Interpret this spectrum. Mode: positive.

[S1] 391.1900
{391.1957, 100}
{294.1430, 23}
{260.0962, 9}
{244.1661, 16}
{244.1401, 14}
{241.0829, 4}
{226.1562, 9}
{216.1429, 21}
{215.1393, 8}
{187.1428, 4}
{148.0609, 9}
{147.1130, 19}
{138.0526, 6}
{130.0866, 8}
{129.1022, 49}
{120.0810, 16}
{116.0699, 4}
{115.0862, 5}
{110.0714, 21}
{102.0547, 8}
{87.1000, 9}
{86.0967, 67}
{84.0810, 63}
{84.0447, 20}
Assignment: Ion formula probably C16H28N3O8+. The selected precursor is its M+1 isotope peak. Elutes at 31 s.

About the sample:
Organism: Bacillus subtilis
MS platform: Q Exactive
Run details: medium: LB
Dataset: Bacilus subtilis fungus interaction II
Repository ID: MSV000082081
